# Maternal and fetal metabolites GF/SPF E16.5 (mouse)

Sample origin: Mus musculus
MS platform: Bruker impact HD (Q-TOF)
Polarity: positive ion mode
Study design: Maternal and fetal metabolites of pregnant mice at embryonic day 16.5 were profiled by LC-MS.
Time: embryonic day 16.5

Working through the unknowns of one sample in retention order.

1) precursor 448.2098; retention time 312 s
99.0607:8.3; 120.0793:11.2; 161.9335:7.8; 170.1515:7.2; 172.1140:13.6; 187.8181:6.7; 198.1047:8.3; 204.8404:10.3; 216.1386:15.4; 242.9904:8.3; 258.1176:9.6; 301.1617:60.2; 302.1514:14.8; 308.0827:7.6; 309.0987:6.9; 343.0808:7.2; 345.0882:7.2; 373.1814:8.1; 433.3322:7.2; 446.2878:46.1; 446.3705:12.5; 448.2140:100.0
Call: Losses from the precursor: C6H10O4 to 302.1514.

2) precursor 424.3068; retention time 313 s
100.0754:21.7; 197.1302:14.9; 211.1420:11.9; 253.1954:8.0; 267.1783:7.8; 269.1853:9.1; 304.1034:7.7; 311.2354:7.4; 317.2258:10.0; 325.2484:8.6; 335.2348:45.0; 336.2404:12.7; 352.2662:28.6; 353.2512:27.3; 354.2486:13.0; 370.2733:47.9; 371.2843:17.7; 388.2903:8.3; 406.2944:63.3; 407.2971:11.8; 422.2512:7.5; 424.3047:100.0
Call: The ion is C24H42NO5+.

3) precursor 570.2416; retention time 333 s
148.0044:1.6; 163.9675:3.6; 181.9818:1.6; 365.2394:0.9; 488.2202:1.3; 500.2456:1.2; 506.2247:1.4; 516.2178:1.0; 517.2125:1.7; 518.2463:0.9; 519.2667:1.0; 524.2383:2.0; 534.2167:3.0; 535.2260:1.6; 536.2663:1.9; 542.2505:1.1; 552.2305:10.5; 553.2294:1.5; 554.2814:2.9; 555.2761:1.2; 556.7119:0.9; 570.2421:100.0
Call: Losses from the precursor: H2O to 552.2305, CH2O2 + H2O to 506.2247.

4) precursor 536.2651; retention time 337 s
148.0042:79.8 C2H7NNaO3S+; 149.0066:2.9; 149.9975:4.1; 393.2447:13.3; 393.2863:3.2; 395.2454:4.1 C19H39O6S+; 410.2655:7.4 C24H37NNaO3+; 411.2538:30.2 C21H40NaO4S+; 412.2596:8.4; 480.2698:6.3; 481.2763:4.9; 498.2752:15.1; 502.2553:5.1; 518.1840:4.1; 518.2548:91.2 C26H41NNaO6S+ (loss of H2O); 519.2545:25.9; 520.2704:18.3; 521.2635:3.1; 536.2643:100.0 precursor
Call: [M+Na]+ of C26H43NO7S; a weak lead is CC(CCC(=O)NCCS(=O)(=O)O)C1CCC2C3C(O)CC4CC(O)CCC4(C)C3CC(=O)C12C or something close to it. Class: Steroids and steroid derivatives. (p = 0.60)

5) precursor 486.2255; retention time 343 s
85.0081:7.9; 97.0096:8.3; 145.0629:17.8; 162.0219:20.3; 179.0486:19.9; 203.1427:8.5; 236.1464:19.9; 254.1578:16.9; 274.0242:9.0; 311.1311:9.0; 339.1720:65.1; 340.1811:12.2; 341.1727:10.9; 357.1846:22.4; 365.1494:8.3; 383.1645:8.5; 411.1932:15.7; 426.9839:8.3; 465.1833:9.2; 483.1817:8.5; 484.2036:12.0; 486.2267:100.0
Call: Losses from the precursor: C2H5NO2 to 411.1932.

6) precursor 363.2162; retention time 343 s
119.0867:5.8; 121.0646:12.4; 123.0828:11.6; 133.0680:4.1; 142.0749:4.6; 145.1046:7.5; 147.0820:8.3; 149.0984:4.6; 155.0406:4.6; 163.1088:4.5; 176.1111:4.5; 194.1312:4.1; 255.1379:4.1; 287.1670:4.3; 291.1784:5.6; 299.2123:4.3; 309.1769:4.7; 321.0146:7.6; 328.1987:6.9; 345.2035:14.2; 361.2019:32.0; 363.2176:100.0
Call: Best ion formula, uncertain: C21H31O5+.

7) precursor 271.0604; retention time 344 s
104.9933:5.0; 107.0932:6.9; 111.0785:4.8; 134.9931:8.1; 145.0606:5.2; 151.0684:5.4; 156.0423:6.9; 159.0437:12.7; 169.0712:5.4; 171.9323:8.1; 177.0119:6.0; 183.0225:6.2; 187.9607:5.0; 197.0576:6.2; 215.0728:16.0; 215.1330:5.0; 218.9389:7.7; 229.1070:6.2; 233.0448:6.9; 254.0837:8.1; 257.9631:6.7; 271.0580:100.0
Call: Low-mass fragments fit 145.0606 C5H9N2O3+.

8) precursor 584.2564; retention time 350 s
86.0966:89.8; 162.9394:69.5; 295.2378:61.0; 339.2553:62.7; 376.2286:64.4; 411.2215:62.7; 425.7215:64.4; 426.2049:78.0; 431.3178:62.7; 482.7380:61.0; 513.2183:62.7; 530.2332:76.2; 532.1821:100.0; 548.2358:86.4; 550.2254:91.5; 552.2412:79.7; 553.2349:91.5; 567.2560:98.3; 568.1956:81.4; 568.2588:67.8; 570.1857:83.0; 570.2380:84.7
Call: Best ion formula, uncertain: C29H36ClFN7O3+.

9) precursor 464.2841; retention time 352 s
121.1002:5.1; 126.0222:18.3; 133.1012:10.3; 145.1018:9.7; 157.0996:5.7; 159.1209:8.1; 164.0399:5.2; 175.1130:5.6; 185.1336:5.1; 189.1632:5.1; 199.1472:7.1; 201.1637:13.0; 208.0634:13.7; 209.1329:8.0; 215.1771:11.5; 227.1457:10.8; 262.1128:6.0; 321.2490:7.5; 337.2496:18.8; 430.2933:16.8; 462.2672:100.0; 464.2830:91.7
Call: Best ion formula, uncertain: C26H42NO4S+.

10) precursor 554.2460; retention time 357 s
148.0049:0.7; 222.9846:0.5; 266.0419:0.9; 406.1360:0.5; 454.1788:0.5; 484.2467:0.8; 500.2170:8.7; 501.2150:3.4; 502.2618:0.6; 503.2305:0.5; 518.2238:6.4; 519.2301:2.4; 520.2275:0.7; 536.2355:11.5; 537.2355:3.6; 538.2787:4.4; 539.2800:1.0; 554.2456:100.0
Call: Losses from the precursor: H2O to 536.2355, 2 H2O to 518.2238. Candidate ion formulas, none certain: C30H34F2N3O5+ 0.17.

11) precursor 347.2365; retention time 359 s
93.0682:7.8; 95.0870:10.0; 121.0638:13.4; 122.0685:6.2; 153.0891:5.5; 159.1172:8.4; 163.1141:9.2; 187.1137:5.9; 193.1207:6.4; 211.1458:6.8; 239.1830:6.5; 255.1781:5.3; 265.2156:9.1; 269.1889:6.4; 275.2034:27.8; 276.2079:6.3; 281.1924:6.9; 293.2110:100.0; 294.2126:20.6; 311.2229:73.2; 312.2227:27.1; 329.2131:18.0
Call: Low-mass fragments fit 159.1172 C12H15+.

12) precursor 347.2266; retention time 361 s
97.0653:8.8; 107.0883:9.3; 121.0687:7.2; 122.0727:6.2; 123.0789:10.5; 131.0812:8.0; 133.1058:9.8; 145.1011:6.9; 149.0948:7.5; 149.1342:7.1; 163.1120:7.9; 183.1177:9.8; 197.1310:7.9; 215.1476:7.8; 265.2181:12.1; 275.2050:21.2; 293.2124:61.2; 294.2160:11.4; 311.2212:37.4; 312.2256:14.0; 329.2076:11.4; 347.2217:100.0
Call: Low-mass fragments fit 145.1011 C11H13+, 131.0812 C5H11N2O2+, 97.0653 C6H9O+.

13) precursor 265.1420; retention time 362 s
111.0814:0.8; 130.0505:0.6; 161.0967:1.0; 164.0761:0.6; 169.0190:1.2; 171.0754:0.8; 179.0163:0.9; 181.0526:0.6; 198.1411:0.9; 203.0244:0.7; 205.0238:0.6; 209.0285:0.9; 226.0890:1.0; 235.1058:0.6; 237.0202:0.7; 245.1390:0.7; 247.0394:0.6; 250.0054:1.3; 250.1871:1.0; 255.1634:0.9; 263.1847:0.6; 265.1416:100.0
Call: The ion is C13H22NaO4+. Another ion of the same compound would help confirm this.

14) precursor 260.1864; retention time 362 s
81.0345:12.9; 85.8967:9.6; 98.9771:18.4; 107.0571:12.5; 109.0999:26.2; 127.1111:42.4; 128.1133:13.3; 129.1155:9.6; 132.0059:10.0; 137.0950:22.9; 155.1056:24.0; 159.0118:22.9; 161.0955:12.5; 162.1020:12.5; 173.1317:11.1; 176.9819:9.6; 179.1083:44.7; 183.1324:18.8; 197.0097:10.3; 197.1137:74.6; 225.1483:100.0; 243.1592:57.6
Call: The ion is C13H26NO4+.

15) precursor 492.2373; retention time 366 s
104.9995:6.2; 106.0052:11.3; 113.0071:8.9 CH5O6+; 113.1337:6.8; 130.0322:16.3 C5H8NOS+; 144.0131:11.0 CH6NO7+; 148.0425:29.6 C5H10NO2S+; 216.0313:28.8; 234.0410:8.9; 251.0688:6.2; 260.1674:29.3 C13H26NO2S+; 342.1890:6.4; 346.1737:9.4 C15H26N2O7+•; 363.1959:52.5 C16H31N2O5S+; 364.1916:10.1; 365.1914:5.0 C15H29N2O8+; 372.2110:6.2; 417.2009:22.4; 429.2144:6.6; 474.2414:6.2; 490.2509:6.2; 492.2378:100.0 precursor
Call: Likely formula C21H37N3O8S ([M+H]+, ion C21H38N3O8S+). Class: Carboxylic acids and derivatives. (p = 0.89)

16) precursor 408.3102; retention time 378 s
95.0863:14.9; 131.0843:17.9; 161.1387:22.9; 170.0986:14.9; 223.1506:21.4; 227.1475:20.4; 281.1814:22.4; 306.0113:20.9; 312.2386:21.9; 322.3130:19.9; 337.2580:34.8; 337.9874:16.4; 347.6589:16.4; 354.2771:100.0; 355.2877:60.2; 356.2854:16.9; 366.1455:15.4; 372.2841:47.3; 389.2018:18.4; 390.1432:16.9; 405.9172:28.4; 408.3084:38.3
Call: Losses from the precursor: 3 H2O to 354.2771. Low-mass fragments fit 95.0863 C7H11+.

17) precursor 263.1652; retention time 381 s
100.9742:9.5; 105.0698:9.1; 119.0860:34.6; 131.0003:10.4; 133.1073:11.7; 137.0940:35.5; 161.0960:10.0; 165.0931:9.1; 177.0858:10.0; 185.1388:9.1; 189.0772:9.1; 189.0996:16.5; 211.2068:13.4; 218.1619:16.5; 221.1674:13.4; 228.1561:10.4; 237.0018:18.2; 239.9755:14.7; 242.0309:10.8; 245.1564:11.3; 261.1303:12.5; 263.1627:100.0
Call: Low-mass fragments fit 119.0860 C9H11+, 105.0698 C8H9+.

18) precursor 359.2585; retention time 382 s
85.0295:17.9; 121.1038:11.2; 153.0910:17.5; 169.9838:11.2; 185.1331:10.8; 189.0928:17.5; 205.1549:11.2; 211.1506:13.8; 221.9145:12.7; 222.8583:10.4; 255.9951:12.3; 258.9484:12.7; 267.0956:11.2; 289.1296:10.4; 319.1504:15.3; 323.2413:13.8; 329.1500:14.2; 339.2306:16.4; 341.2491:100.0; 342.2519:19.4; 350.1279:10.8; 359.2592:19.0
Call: The ion is C23H35O3+.

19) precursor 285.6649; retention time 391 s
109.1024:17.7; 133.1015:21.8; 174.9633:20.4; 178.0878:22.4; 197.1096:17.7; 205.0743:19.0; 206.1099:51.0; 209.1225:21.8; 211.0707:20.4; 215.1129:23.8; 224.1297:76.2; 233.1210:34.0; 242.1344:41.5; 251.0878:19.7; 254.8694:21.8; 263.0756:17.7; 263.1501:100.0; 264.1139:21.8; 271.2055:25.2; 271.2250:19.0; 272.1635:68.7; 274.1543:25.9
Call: Not annotated.

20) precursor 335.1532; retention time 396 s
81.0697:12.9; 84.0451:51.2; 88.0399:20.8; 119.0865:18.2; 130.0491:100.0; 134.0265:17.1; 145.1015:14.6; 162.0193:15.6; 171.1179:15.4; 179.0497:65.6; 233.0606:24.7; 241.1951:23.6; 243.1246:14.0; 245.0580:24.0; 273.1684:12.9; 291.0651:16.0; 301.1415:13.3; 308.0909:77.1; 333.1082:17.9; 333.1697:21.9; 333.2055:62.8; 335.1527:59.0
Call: Low-mass fragments fit 145.1015 C11H13+, 130.0491 C5H8NO3+, 88.0399 C3H6NO2+, 84.0451 C4H6NO+, 81.0697 C6H9+.

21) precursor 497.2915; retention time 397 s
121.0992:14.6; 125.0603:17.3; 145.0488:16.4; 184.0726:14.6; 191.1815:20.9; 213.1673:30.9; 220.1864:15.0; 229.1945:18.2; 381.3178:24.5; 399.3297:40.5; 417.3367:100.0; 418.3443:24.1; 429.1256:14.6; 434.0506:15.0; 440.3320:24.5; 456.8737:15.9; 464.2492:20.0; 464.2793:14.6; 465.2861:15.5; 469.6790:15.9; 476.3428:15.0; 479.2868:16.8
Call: Best ion formula, uncertain: C27H45O6S+. This spectrum alone may not be enough to confirm it. Much of the strong signal is not assigned to this ion.

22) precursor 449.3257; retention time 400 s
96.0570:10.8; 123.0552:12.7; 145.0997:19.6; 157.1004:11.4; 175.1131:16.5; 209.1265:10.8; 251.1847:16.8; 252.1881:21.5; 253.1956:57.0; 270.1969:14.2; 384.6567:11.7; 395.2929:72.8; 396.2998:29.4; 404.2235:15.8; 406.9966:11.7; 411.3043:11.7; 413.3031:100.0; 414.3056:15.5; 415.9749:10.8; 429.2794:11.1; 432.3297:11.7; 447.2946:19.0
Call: Best ion formula, uncertain: C27H45O5+.
